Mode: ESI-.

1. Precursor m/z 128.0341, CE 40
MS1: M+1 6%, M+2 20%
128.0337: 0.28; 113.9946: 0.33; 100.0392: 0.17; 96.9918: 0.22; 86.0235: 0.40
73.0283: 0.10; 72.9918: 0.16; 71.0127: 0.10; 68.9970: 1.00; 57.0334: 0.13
Best ion formula, uncertain: C5H6NO3-. Estimated probability 0.77. Observed at 0.3 min.
Peak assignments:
  128.0337: C5H6NO3- precursor
  100.0392: C4H6NO2- loss of CO
  96.9918: C4HO3- loss of CH5N
  86.0235: C3H4NO2- loss of C2H2O
  73.0283: C3H5O2- loss of C2HNO
  72.9918: C2HO3- loss of C3H5N
  71.0127: C3H3O2- loss of C2H3NO
  68.9970: C3HO2- loss of C2H5NO
  57.0334: C3H5O- loss of C2HNO2

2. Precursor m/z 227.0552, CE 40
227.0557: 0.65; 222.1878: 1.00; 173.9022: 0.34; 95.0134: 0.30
Best ion formula, uncertain: C10H11O6-. This scan alone may not settle the call. The spectrum may be mixed. Observed at 0.3 min.

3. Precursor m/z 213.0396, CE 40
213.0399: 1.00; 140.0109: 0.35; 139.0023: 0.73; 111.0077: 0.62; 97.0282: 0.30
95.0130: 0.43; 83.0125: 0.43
Best ion formula, uncertain: C9H9O6-. Estimated probability 0.76. The spectrum may be mixed. Observed at 0.3 min.
Peak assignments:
  213.0399: C9H9O6- precursor
  111.0077: C5H3O3-
  97.0282: C5H5O2-
  95.0130: C5H3O2-
  83.0125: C4H3O2-

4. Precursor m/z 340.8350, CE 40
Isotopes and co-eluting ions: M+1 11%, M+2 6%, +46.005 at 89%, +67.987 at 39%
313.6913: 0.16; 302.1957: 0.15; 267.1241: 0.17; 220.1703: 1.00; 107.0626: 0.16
Reads as inorganic or metal-containing ion. This scan alone may not settle the call. Estimated probability 0.78. Observed at 0.3 min.

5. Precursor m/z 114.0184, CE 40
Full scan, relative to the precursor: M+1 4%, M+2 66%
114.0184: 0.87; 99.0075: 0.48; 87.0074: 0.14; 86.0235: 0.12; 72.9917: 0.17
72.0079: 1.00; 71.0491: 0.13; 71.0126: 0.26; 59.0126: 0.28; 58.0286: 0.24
Best ion formula, uncertain: C4H4NO3-. This spectrum alone may not be enough to confirm it. Estimated probability 0.63. Observed at 0.3 min.
Possible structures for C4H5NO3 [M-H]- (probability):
  0.23 1H-pyrrole-2,3,5-triol, Oc1cc(O)c(O)[nH]1
  0.06 N-acetyl-2-oxoacetamide, CC(=O)NC(=O)C=O
  0.04 1-hydroxypyrrole-2,4-diol, Oc1cc(O)n(O)c1
  0.67 something else
Peak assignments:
  114.0184: C4H4NO3- precursor
  87.0074: C3H3O3- loss of HCN
  86.0235: C3H4NO2- loss of CO
  72.9917: C2HO3- loss of C2H3N
  72.0079: C2H2NO2- loss of C2H2O
  71.0126: C3H3O2- loss of HNCO
  59.0126: C2H3O2- loss of C2HNO
  58.0286: C2H4NO- loss of C2O2

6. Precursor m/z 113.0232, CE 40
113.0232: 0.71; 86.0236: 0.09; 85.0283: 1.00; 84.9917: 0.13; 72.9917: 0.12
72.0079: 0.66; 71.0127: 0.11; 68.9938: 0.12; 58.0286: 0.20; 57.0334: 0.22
Best ion formula, uncertain: C5H5O3-. May be an in-source fragment. Estimated probability 0.83. The spectrum may be mixed. Observed at 0.3 min.
Peak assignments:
  113.0232: C5H5O3- precursor
  85.0283: C4H5O2- loss of CO
  84.9917: C3HO3- loss of C2H4
  72.9917: C2HO3- loss of C3H4
  71.0127: C3H3O2- loss of C2H2O
  57.0334: C3H5O- loss of C2O2

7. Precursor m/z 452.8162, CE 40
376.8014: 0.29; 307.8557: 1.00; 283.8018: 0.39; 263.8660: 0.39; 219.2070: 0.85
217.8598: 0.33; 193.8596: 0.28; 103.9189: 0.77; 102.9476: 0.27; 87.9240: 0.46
Reads as inorganic or metal-containing ion. Estimated probability 0.80. The spectrum may be mixed. Observed at 0.2 min.

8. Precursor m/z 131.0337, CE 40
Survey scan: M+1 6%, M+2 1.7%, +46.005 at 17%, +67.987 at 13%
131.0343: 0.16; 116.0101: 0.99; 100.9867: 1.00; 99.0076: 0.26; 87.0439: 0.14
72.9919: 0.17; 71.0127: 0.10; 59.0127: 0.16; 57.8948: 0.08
Likely formula C5H8O4 ([M-H]-, ion C5H7O4-). Estimated probability 0.85. Observed at 0.3 min.
Possible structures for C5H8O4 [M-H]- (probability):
  0.10 2-hydroxy-2-methyl-3-oxobutanoic acid, CC(=O)C(C)(O)C(=O)O
  0.03 methyl 2-hydroxy-4-oxobutanoate, COC(=O)C(O)CC=O
  0.03 methyl 2-(hydroperoxymethyl)prop-2-enoate, C=C(COO)C(=O)OC
  0.84 something else
Peak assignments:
  131.0343: C5H7O4- precursor
  100.9867: C3HO4- loss of C2H6
  99.0076: C4H3O3- loss of CH4O
  87.0439: C4H7O2- loss of CO2
  72.9919: C2HO3- loss of C3H6O
  71.0127: C3H3O2- loss of C2H4O2
  59.0127: C2H3O2- loss of C3H4O2

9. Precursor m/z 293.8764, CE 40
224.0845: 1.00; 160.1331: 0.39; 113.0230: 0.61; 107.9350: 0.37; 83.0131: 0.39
Reads as inorganic or metal-containing ion. This scan alone may not settle the call. Estimated probability 0.78. Observed at 0.3 min.

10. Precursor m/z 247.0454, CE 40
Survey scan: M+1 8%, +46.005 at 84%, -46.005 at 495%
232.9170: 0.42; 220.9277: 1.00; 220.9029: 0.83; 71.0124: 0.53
Reads as inorganic or metal-containing ion. Estimated probability 0.65. Observed at 0.3 min.

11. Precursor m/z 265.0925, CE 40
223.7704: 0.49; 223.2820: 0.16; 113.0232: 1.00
Best ion formula, uncertain: C10H17O8-. Estimated probability 0.69. The spectrum may be mixed. Observed at 0.3 min.
Peak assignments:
  113.0232: C5H5O3-

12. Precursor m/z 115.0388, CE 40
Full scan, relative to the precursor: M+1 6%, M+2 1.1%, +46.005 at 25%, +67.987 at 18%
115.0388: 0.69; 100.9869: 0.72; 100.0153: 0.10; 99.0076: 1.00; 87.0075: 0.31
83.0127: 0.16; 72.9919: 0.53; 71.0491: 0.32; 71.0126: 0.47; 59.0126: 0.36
Best ion formula, uncertain: C5H7O3-. Estimated probability 0.77. Observed at 0.3 min.
Peak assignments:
  115.0388: C5H7O3- precursor
  99.0076: C4H3O3- loss of CH4
  87.0075: C3H3O3- loss of C2H4
  83.0127: C4H3O2- loss of CH4O
  72.9919: C2HO3- loss of C3H6
  71.0491: C4H7O- loss of CO2
  71.0126: C3H3O2- loss of C2H4O
  59.0126: C2H3O2- loss of C3H4O

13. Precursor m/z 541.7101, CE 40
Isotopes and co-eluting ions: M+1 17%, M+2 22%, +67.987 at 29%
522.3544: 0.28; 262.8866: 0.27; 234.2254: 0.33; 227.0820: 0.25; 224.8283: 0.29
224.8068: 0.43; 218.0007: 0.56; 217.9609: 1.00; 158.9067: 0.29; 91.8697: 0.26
Reads as inorganic or metal-containing ion. Estimated probability 0.65. Observed at 0.3 min.

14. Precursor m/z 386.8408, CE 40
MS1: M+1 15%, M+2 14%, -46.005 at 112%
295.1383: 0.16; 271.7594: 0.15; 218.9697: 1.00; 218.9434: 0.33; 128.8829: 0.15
Reads as inorganic or metal-containing ion. Estimated probability 0.65. Observed at 0.3 min.

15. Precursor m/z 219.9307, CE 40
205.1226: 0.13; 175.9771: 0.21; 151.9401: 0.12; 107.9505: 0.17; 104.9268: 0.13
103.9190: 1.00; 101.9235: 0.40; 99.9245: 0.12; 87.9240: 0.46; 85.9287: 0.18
Reads as inorganic or metal-containing ion. Estimated probability 0.80. The spectrum may be mixed. Observed at 0.2 min.

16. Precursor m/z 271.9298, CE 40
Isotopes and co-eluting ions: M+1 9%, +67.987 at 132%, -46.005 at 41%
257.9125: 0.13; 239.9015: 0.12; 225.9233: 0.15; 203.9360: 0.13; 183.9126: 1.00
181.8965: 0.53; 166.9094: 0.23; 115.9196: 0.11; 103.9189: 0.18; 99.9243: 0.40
Reads as inorganic or metal-containing ion. Estimated probability 0.80. Observed at 0.2 min.

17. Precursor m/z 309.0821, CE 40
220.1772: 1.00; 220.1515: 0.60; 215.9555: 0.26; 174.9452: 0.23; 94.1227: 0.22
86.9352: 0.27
Best ion formula, uncertain: C11H17O10-. Another ion of the same compound would help confirm this. Much of the strong signal is not assigned to this ion. The spectrum may be mixed. Observed at 0.3 min.

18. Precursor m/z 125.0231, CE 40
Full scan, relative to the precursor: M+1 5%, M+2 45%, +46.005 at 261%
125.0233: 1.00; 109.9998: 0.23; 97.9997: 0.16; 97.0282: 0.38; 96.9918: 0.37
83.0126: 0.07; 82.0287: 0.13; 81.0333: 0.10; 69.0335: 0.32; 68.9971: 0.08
Likely formula C6H6O3 ([M-H]-, ion C6H5O3-). Estimated probability 0.85. Observed at 0.3 min.
Possible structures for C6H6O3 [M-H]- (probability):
  0.12 Hydroxyquinol, Oc1ccc(O)c(O)c1
  0.88 something else
Peak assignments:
  125.0233: C6H5O3- precursor
  97.0282: C5H5O2- loss of CO
  96.9918: C4HO3- loss of C2H4
  83.0126: C4H3O2- loss of C2H2O
  81.0333: C5H5O- loss of CO2
  69.0335: C4H5O- loss of C2O2
  68.9971: C3HO2- loss of C3H4O

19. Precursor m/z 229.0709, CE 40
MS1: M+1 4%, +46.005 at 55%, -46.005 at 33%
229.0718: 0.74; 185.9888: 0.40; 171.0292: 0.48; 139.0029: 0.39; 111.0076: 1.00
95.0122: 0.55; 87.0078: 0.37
Best ion formula, uncertain: C10H13O6-. This scan alone may not settle the call. Estimated probability 0.75. Observed at 0.3 min.
Peak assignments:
  229.0718: C10H13O6- precursor
  171.0292: C7H7O5- loss of C3H6O
  111.0076: C5H3O3-
  95.0122: C5H3O2-
  87.0078: C3H3O3-

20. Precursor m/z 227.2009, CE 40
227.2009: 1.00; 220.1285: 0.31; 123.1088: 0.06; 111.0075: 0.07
Best ion formula, uncertain: C14H27O2-. This scan alone may not settle the call. The spectrum may be mixed. Observed at 0.3 min.

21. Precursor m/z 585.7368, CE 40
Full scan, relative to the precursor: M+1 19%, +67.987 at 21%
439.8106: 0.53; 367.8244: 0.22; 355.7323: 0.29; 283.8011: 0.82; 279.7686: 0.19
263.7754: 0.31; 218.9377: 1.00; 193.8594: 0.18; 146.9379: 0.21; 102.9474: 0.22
Reads as inorganic or metal-containing ion. Estimated probability 0.65. Observed at 0.2 min.

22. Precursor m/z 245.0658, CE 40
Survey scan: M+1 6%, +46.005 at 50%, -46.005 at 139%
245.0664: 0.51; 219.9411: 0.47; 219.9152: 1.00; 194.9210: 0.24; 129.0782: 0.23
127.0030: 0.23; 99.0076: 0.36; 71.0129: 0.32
Best ion formula, uncertain: C10H13O7-. Another ion of the same compound would help confirm this. Much of the strong signal is not assigned to this ion. Observed at 0.3 min.

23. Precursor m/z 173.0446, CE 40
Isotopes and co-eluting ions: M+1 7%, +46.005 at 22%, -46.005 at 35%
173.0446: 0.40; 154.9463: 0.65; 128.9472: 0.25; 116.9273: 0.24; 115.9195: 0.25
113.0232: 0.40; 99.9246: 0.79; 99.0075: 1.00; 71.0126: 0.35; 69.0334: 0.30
Best ion formula, uncertain: C7H9O5-. Estimated probability 0.75. Observed at 0.2 min.
Peak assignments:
  173.0446: C7H9O5- precursor
  113.0232: C5H5O3- loss of C2H4O2
  99.0075: C4H3O3- loss of C3H6O2
  71.0126: C3H3O2-
  69.0334: C4H5O-

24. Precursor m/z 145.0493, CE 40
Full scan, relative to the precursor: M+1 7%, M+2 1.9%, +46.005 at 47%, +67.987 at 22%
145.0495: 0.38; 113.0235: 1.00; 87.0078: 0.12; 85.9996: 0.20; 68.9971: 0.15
Best ion formula, uncertain: C6H9O4-. Estimated probability 0.90. Observed at 0.3 min.
Peak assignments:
  145.0495: C6H9O4- precursor
  113.0235: C5H5O3- loss of CH4O
  87.0078: C3H3O3- loss of C3H6O
  68.9971: C3HO2- loss of C3H8O2

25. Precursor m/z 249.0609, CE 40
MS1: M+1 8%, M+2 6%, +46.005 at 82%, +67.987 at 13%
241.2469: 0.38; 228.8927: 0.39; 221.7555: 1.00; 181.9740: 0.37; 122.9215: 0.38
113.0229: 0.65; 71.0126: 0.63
Best ion formula, uncertain: C9H13O8-. This scan alone may not settle the call. Much of the strong signal is not assigned to this ion. Observed at 0.3 min.

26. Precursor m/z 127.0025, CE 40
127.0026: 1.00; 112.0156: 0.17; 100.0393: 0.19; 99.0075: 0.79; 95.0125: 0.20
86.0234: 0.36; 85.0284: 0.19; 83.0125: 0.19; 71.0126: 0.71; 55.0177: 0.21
Likely formula C5H4O4 ([M-H]-, ion C5H3O4-). Estimated probability 0.81. The spectrum may be mixed. Observed at 0.3 min.
Peak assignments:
  127.0026: C5H3O4- precursor
  99.0075: C4H3O3- loss of CO
  83.0125: C4H3O2- loss of CO2
  71.0126: C3H3O2- loss of C2O2
  55.0177: C3H3O- loss of C2O3

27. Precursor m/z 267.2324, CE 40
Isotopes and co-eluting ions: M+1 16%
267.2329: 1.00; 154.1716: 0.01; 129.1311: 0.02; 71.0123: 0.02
Best ion formula, uncertain: C17H31O2-. This scan alone may not settle the call. Estimated probability 0.73. Observed at 0.3 min.
Peak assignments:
  267.2329: C17H31O2- precursor
  71.0123: C3H3O2-

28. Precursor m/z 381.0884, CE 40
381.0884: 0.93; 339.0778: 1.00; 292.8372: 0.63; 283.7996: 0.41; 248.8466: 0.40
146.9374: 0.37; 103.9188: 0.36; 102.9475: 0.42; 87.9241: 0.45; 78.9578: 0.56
Best ion formula, uncertain: C13H22N2O7PS-. Much of the strong signal is not assigned to this ion. The spectrum may be mixed. Observed at 0.3 min.

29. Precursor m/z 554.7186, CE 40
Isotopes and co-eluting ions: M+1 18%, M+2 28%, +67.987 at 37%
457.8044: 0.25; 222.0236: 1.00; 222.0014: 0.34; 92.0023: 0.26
Reads as inorganic or metal-containing ion. This scan alone may not settle the call. Estimated probability 0.78. Observed at 0.3 min.

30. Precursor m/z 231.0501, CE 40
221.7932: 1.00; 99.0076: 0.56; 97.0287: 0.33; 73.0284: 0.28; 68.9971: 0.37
Best ion formula, uncertain: C9H11O7-. This scan alone may not settle the call. Estimated probability 0.80. The spectrum may be mixed. Observed at 0.3 min.
Peak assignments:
  99.0076: C4H3O3-
  97.0287: C5H5O2-
  73.0284: C3H5O2-
  68.9971: C3HO2-

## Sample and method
Organism: Edwardsiella tarda
Acquired on: Agilent 6470A
Sample: treatment: exogenous L-arginine; strain: ATCC 15947; material: Bacterial cells; medium: M9 minimal medium; time: 5 h; sample source: Wild-type
Data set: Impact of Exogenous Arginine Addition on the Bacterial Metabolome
